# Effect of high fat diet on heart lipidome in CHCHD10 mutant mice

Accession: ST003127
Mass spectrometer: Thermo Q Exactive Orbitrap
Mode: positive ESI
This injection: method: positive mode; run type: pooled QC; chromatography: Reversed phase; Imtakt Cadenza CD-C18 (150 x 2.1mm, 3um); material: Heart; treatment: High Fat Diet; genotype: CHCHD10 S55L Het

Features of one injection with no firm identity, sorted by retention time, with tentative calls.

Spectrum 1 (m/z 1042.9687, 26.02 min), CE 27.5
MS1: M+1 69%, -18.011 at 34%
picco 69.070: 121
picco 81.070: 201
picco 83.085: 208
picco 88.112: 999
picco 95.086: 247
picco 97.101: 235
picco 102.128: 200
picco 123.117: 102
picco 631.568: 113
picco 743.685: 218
Composition C67H128NO6+; not identified further. Class: Glycerolipids. A better scan would help confirm this. Confidence 0.98.

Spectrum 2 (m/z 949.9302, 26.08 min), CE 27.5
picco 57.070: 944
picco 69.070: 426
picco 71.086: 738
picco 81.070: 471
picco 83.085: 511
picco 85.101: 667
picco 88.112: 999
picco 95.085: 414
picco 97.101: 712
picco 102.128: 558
By mass alone: 97.101 C7H13+, 88.112 C5H14N+, 85.101 C6H13+, 71.086 C5H11+, 57.070 C4H9+. No confident formula. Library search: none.

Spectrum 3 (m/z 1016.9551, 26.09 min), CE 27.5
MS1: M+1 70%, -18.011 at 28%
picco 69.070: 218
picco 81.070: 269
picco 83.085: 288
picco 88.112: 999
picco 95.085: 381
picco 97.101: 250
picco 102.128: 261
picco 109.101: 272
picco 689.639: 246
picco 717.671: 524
Tentative composition C65H126NO6+. Confidence 0.83.

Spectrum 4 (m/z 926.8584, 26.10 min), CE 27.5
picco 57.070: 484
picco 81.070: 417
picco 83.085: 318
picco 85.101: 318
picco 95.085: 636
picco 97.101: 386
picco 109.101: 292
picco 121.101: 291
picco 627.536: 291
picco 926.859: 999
By mass alone: 97.101 C7H13+, 95.085 C7H11+, 83.085 C6H11+, 81.070 C6H9+, 57.070 C4H9+. No confident formula. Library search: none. The spectrum may be mixed.

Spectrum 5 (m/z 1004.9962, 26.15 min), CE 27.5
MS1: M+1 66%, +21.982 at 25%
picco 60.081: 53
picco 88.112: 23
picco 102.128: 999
By mass alone: 102.128 C6H16N+, 60.081 C3H10N+. No confident formula. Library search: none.

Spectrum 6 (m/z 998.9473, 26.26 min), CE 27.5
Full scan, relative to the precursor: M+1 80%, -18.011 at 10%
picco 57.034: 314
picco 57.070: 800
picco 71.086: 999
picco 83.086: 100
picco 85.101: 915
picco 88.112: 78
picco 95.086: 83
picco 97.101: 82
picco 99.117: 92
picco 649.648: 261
By mass alone: 85.101 C6H13+, 83.086 C6H11+, 71.086 C5H11+, 57.070 C4H9+, 57.034 C3H5O+. No confident formula. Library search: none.

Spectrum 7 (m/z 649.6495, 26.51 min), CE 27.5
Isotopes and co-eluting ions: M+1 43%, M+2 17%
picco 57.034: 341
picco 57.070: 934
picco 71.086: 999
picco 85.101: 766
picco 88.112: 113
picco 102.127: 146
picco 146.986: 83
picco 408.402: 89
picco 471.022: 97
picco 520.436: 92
By mass alone: 102.127 C6H16N+, 85.101 C6H13+, 71.086 C5H11+, 57.070 C4H9+, 57.034 C3H5O+. No confident formula. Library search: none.

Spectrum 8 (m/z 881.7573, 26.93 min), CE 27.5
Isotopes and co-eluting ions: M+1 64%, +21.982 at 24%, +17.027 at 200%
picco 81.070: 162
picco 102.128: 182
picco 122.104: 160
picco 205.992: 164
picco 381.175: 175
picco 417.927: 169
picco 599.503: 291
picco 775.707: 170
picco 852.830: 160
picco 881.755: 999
Tentative composition C57H101O6+.
